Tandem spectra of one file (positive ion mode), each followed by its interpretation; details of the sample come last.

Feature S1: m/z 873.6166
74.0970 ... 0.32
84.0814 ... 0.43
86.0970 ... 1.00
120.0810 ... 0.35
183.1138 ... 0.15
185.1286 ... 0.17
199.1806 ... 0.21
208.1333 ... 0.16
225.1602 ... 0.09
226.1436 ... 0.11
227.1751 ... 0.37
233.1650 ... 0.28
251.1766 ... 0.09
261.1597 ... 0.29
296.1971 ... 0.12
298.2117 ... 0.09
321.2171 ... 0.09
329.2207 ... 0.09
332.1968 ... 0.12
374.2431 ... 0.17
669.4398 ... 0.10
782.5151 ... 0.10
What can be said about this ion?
Fragments with one fitting formula: 120.0810 C8H10N+, 86.0970 C5H12N+. Retention time: 8.4 min.

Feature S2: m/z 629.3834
67.0549 ... 0.58 <C5H7+>
69.0704 ... 0.29 <C5H9+>
74.0971 ... 0.81
81.0705 ... 0.87 <C6H9+>
93.0704 ... 0.29 <C7H9+>
95.0860 ... 1.00 <C7H11+>
107.0858 ... 0.48 <C8H11+>
109.1015 ... 0.84 <C8H13+>
121.1014 ... 0.52
135.1171 ... 0.31
145.1014 ... 0.34
147.0804 ... 0.78 <C10H11O+>
155.0852 ... 0.30 <C12H11+>
195.1170 ... 0.54 <C15H15+>
199.1688 ... 0.41 <C12H23O2+>
211.1480 ... 0.41 <C16H19+>
216.8458 ... 0.38
251.1791 ... 0.66 <C19H23+>
279.2314 ... 0.48 <C18H31O2+>
297.1854 ... 0.36 <C20H25O2+>
315.1950 ... 0.33 <C20H27O3+>
629.3918 ... 0.31 <precursor>
What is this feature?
Tentative composition C40H53O6+. Another ion of the same compound would help confirm this. Retention time: 8.4 min.

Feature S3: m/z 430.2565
57.0706 ... 0.23 <C4H9+>
67.0549 ... 0.15 <C5H7+>
69.0705 ... 0.17 <C5H9+>
71.0861 ... 0.16 <C5H11+>
73.0472 ... 0.11
74.0970 ... 0.61 <C4H12N+>
81.0703 ... 0.21 <C6H9+>
83.0859 ... 0.12 <C6H11+>
85.1015 ... 0.10 <C6H13+>
89.0605 ... 0.13
93.0704 ... 0.15 <C7H9+>
95.0862 ... 0.35 <C7H11+>
105.0706 ... 0.09 <C8H9+>
107.0857 ... 0.21 <C8H11+>
109.1015 ... 0.19 <C8H13+>
119.0854 ... 0.09 <C9H11+>
121.1019 ... 0.12
131.0858 ... 0.09 <C10H11+>
132.1016 ... 0.13 <C6H14NO2+>
133.1012 ... 0.14
135.1168 ... 0.13
430.2556 ... 1.00 <precursor>
What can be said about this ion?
C23H37NNaO5+; most likely C23H37NO5 as [M+Na]+. No structure assigned. Another ion of the same compound would help confirm this. Retention time: 8.4 min.

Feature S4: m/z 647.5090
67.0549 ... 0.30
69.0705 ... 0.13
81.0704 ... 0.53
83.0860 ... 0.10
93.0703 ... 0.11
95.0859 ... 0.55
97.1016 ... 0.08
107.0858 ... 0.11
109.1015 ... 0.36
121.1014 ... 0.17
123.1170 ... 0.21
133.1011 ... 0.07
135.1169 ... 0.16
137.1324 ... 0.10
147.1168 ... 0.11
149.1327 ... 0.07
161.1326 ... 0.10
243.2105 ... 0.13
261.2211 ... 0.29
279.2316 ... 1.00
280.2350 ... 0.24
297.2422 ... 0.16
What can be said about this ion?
Tentative formulas, best first: C36H71O9+ (85% of fragment height). The first would be C36H70O9 as [M+H]+. Assuming C36H71O9+: fragments: 297.2422 C18H33O3+, 279.2316 C18H31O2+, 261.2211 C18H29O+, 243.2105 C18H27+, 161.1326 C12H17+, 149.1327 C11H17+, 137.1324 C10H17+, 109.1015 C8H13+, 107.0858 C8H11+, 97.1016 C7H13+, 95.0859 C7H11+, 93.0703 C7H9+, 83.0860 C6H11+, 81.0704 C6H9+, 69.0705 C5H9+, 67.0549 C5H7+. Retention time: 8.5 min.

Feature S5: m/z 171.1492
55.0549 ... 0.11 <C4H7+ (C5H12N2O lost)>
57.0342 ... 1.00 <C3H5O+ (C6H14N2 lost)>
72.0450 ... 0.81 <C3H6NO+ (C6H13N lost)>
83.0860 ... 0.22 <C6H11+ (C3H8N2O lost)>
89.0714 ... 0.82 <C3H9N2O+ (C6H10 lost)>
90.9037 ... 0.13
105.0545 ... 0.08
117.0699 ... 0.08
122.0195 ... 0.13
131.0855 ... 0.39
131.9293 ... 0.09
132.0662 ... 0.12
132.0804 ... 0.24
143.0856 ... 0.19
145.1008 ... 0.11
146.0812 ... 0.50
148.9780 ... 0.14
149.9403 ... 0.21
150.0145 ... 0.19
156.0932 ... 0.14
159.1039 ... 0.08
171.1490 ... 0.65 <precursor>
Annotation?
C9H19N2O+; most likely C9H18N2O as [M+H]+. No structure assigned. Retention time: 8.5 min.

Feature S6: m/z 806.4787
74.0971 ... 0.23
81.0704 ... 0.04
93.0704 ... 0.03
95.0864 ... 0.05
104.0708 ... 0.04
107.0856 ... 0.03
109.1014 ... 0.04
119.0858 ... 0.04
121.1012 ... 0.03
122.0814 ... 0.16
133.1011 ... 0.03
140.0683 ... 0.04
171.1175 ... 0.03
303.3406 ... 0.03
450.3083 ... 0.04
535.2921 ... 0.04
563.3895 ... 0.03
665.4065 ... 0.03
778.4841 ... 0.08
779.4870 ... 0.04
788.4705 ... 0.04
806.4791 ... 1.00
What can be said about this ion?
Mass differences fit H2O to 788.4705, CO to 778.4841. Fragments with one fitting formula: 171.1175 C13H15+, 122.0814 C4H12NO3+, 119.0858 C9H11+, 109.1014 C8H13+, 107.0856 C8H11+, 104.0708 C4H10NO2+, 93.0704 C7H9+, 81.0704 C6H9+. Retention time: 8.5 min.

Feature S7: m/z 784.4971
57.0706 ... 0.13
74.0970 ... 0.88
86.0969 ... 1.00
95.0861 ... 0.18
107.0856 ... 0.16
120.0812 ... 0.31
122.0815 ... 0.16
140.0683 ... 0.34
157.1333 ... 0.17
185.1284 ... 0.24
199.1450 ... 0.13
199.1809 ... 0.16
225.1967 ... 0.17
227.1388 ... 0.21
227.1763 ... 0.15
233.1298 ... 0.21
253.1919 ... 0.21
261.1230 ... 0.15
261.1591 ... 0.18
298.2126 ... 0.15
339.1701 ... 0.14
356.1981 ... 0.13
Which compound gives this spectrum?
Fragments with one fitting formula: 157.1333 C8H17N2O+, 122.0815 C4H12NO3+, 120.0812 C8H10N+, 107.0856 C8H11+, 95.0861 C7H11+, 86.0969 C5H12N+. Retention time: 8.5 min.

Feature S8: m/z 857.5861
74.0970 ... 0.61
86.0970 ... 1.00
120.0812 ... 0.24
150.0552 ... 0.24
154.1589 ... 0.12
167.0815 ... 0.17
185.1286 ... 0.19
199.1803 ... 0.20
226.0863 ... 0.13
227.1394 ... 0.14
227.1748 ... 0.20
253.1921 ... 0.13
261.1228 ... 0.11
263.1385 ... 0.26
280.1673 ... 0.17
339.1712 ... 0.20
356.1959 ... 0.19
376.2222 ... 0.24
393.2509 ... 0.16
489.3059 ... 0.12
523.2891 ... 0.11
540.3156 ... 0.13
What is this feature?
Fragments with one fitting formula: 167.0815 C8H11N2O2+, 154.1589 C10H20N+, 120.0812 C8H10N+, 86.0970 C5H12N+. Retention time: 8.5 min.

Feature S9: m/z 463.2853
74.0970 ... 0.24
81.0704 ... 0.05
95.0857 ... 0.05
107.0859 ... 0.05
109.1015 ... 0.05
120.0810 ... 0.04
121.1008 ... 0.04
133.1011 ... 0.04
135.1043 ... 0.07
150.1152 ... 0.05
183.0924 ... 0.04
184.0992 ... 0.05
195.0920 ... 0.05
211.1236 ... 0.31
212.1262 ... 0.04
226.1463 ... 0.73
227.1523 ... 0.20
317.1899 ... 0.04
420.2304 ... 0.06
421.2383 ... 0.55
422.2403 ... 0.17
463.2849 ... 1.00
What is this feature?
Tentative formulas, best first: C31H35N4+ (84% of fragment height). Mass differences fit C3H6 to 421.2383. Fragments with one fitting formula: 120.0810 C8H10N+, 109.1015 C8H13+, 107.0859 C8H11+, 95.0857 C7H11+, 81.0704 C6H9+, 74.0970 C4H12N+. Retention time: 8.5 min.

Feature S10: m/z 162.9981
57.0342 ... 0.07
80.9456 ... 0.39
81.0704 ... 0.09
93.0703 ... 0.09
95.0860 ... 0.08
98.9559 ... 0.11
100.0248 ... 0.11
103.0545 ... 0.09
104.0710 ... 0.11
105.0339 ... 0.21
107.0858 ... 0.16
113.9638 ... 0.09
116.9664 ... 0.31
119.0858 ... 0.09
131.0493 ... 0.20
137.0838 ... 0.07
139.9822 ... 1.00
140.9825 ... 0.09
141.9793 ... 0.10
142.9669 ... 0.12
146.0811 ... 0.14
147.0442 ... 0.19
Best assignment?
Reads as inorganic or metal-containing ion. A better scan would help confirm this. Retention time: 8.5 min.

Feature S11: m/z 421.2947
55.0549 ... 0.09 <C4H7+>
57.0706 ... 0.07 <C4H9+>
67.0549 ... 0.12 <C5H7+>
69.0705 ... 0.21 <C5H9+>
71.0497 ... 0.03
74.0970 ... 0.07
81.0704 ... 0.27 <C6H9+>
83.0860 ... 0.23 <C6H11+>
95.0859 ... 0.35 <C7H11+>
97.1016 ... 0.16 <C7H13+>
109.1014 ... 0.21 <C8H13+>
111.1168 ... 0.05 <C8H15+>
119.0492 ... 0.05 <C8H7O+>
123.1170 ... 0.10
137.1322 ... 0.05 <C10H17+>
147.0440 ... 1.00 <C9H7O2+>
148.0475 ... 0.10
165.0546 ... 0.21 <C9H9O3+>
What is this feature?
[M+H]+ of C25H40O5; a weak lead is O=C(C=Cc1ccc(O)cc1)OC(CCCCCCO)CCCCCCCCCO or something close to it. Retention time: 8.6 min.
Possible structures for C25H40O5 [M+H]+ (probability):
O=C(C=Cc1ccc(O)cc1)OC(CCCCCCO)CCCCCCCCCO: 0.32
other: 0.68

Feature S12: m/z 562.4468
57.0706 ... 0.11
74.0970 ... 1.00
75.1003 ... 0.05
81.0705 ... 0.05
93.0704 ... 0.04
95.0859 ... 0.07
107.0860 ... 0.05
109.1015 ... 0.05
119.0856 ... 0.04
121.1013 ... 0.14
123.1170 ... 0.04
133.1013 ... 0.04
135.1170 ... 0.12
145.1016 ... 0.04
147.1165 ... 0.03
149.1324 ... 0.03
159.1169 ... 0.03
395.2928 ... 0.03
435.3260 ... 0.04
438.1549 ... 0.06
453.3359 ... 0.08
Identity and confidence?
Fragments with one fitting formula: 107.0860 C8H11+, 95.0859 C7H11+. Retention time: 8.7 min.

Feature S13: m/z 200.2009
57.0341 ... 0.02 <C3H5O+ (C9H21N lost)>
57.0706 ... 0.13 <C4H9+ (C8H17NO lost)>
69.0704 ... 0.03 <C5H9+ (C7H17NO lost)>
71.0862 ... 0.05 <C5H11+ (C7H15NO lost)>
74.0606 ... 0.05 <C3H8NO+ (C9H18 lost)>
81.0703 ... 0.02 <C6H9+ (C6H17NO lost)>
88.0762 ... 0.22 <C4H10NO+ (C8H16 lost)>
95.0860 ... 0.02 <C7H11+ (C5H15NO lost)>
102.0917 ... 0.11 <C5H12NO+ (C7H14 lost)>
105.0701 ... 0.02
107.0857 ... 0.02 <C8H11+ (C4H15NO lost)>
116.1072 ... 0.04 <C6H14NO+ (C6H12 lost)>
119.0856 ... 0.02
128.9507 ... 0.02
131.0854 ... 0.02
133.1011 ... 0.02
145.1012 ... 0.05
146.9612 ... 0.02
147.1168 ... 0.02
157.1012 ... 0.02
159.1168 ... 0.04
200.2008 ... 1.00 <precursor>
Annotation?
[M+H]+ of C12H25NO; probably Dodecanamide, CCCCCCCCCCCC(N)=O or a near isomer. Class: Fatty Acyls. Retention time: 8.7 min.
Possible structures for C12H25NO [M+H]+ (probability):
Dodecanamide, CCCCCCCCCCCC(N)=O: 0.73
other: 0.27

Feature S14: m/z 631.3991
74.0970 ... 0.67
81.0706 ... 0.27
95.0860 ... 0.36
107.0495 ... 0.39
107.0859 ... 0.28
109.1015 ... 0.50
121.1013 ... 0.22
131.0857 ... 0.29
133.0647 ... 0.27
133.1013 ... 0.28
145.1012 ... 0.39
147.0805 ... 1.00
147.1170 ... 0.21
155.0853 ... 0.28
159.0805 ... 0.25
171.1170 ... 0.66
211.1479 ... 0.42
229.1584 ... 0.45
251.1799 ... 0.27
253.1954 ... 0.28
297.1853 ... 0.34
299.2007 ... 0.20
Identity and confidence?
Fragments with one fitting formula: 171.1170 C13H15+, 155.0853 C12H11+, 133.0647 C9H9O+, 131.0857 C10H11+, 109.1015 C8H13+, 107.0859 C8H11+, 107.0495 C7H7O+, 95.0860 C7H11+. Retention time: 8.7 min.

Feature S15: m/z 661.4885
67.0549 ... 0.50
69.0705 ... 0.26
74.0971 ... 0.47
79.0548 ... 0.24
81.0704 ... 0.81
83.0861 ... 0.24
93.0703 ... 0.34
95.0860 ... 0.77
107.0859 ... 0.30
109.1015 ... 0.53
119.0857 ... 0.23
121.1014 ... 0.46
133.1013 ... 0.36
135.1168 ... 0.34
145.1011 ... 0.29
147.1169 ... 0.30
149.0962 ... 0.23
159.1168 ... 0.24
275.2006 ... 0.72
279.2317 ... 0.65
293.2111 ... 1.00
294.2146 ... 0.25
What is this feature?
Fragments with one fitting formula: 149.0962 C10H13O+, 119.0857 C9H11+, 109.1015 C8H13+, 107.0859 C8H11+, 95.0860 C7H11+, 93.0703 C7H9+, 83.0861 C6H11+, 81.0704 C6H9+, 79.0548 C6H7+. Retention time: 8.8 min.

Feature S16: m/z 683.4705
58.0658 ... 0.13 <C3H8N+>
70.0658 ... 0.09 <C4H8N+>
74.0970 ... 0.35 <C4H12N+>
81.0704 ... 0.08 <C6H9+>
86.0605 ... 0.19 <C4H8NO+>
95.0859 ... 0.09 <C7H11+>
107.0857 ... 0.07 <C8H11+>
109.1014 ... 0.08 <C8H13+>
114.0552 ... 0.38 <C5H8NO2+>
119.0858 ... 0.06 <C9H11+>
121.1013 ... 0.06
133.1011 ... 0.08
134.0964 ... 0.19 <C9H12N+>
145.1007 ... 0.06
183.1132 ... 0.10 <C9H15N2O2+>
199.1446 ... 0.13 <C10H19N2O2+>
253.1952 ... 0.08 <C19H25+>
269.1898 ... 0.06 <C19H25O+>
296.1964 ... 0.09 <C15H26N3O3+>
299.2000 ... 0.06 <C20H27O2+>
315.1951 ... 0.07 <C20H27O3+>
683.4731 ... 1.00 <precursor>
What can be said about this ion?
Tentative composition C34H63N6O8+. The call may need more than this one scan. Retention time: 8.8 min.

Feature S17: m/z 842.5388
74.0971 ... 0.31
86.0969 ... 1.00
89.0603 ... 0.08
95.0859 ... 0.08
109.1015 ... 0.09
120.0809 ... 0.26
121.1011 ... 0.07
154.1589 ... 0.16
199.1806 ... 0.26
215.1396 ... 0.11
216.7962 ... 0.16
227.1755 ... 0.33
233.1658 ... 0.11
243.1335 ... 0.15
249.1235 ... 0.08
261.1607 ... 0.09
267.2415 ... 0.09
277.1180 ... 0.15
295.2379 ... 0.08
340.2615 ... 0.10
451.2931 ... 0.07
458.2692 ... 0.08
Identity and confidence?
Fragments with one fitting formula: 154.1589 C10H20N+, 120.0809 C8H10N+, 109.1015 C8H13+, 95.0859 C7H11+, 86.0969 C5H12N+. Retention time: 8.8 min.

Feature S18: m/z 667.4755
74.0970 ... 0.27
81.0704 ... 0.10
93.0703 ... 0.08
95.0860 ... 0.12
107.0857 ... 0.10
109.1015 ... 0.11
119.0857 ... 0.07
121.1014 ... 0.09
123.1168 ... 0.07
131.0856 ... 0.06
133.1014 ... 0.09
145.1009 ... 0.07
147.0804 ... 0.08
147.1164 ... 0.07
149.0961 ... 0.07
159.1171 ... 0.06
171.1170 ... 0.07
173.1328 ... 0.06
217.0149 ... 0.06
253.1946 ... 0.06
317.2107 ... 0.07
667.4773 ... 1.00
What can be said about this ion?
Fragments with one fitting formula: 173.1328 C13H17+, 171.1170 C13H15+, 149.0961 C10H13O+, 131.0856 C10H11+, 119.0857 C9H11+, 109.1015 C8H13+, 107.0857 C8H11+, 95.0860 C7H11+, 93.0703 C7H9+, 81.0704 C6H9+. Retention time: 8.8 min.

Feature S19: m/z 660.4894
57.0706 ... 0.34 <C4H9+>
69.0707 ... 0.09 <C5H9+>
71.0861 ... 0.31 <C5H11+>
74.0970 ... 0.62
81.0704 ... 0.16 <C6H9+>
85.1017 ... 0.25 <C6H13+>
87.0445 ... 0.11 <C4H7O2+>
89.0602 ... 1.00 <C4H9O2+>
93.0704 ... 0.09 <C7H9+>
95.0858 ... 0.22 <C7H11+>
107.0860 ... 0.14 <C8H11+>
109.1015 ... 0.18 <C8H13+>
119.0857 ... 0.10 <C9H11+>
121.1012 ... 0.14
133.0859 ... 0.33
133.1011 ... 0.11
145.1012 ... 0.09
147.0806 ... 0.12 <C10H11O+>
147.1168 ... 0.09
171.1168 ... 0.12 <C13H15+>
187.1122 ... 0.12 <C13H15O+>
211.1483 ... 0.09 <C16H19+>
What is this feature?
Tentative composition C32H70NO12+. Retention time: 8.8 min.

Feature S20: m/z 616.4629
57.0706 ... 0.32 <C4H9+>
69.0706 ... 0.21 <C5H9+>
71.0862 ... 0.28 <C5H11+>
74.0970 ... 0.35
81.0704 ... 0.49 <C6H9+>
85.1017 ... 0.30 <C6H13+>
89.0602 ... 1.00 <C4H9O2+>
93.0703 ... 0.22 <C7H9+>
95.0859 ... 0.46 <C7H11+>
107.0858 ... 0.26 <C8H11+>
109.1016 ... 0.43 <C8H13+>
119.0857 ... 0.24 <C9H11+>
121.1014 ... 0.34
123.1168 ... 0.29
131.0856 ... 0.21 <C10H11+>
133.0857 ... 0.38
133.1009 ... 0.33
135.1168 ... 0.25
147.1168 ... 0.27
159.1164 ... 0.21
173.1325 ... 0.26 <C13H17+>
279.2323 ... 0.32 <C18H31O2+>
Identity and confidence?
Tentative composition C30H66NO11+. Retention time: 8.9 min.

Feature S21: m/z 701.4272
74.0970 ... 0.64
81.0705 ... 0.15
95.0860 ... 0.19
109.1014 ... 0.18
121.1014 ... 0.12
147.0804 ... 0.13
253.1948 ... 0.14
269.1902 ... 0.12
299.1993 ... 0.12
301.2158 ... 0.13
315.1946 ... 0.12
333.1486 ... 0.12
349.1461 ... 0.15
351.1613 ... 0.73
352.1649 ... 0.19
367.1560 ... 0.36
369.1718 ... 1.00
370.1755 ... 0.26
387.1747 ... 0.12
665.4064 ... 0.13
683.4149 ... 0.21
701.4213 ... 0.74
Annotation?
Mass differences fit 2 H2O to 665.4064. Fragments with one fitting formula: 109.1014 C8H13+, 95.0860 C7H11+. Retention time: 8.9 min.

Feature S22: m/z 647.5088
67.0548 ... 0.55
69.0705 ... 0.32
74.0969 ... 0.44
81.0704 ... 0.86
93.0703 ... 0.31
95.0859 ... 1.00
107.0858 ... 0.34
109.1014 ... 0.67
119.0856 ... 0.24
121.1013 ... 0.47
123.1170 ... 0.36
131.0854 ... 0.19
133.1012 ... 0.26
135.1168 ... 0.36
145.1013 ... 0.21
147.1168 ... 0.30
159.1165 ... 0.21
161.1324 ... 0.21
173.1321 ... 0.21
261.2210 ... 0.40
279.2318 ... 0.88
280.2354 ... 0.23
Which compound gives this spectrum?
Fragments with one fitting formula: 161.1324 C12H17+, 131.0854 C10H11+, 119.0856 C9H11+, 109.1014 C8H13+, 107.0858 C8H11+, 95.0859 C7H11+, 93.0703 C7H9+, 81.0704 C6H9+, 74.0969 C4H12N+. Retention time: 8.9 min.

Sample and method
Source given for the study: environmental samples
Instrument: Q Exactive HF
Preparation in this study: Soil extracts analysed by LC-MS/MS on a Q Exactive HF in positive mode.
Setting: forest
Method: positive mode LC-MS/MS, Q Exactive HF
Material: forest soil
Dataset: Tuebingen Forest Soil Meta-Metabolome
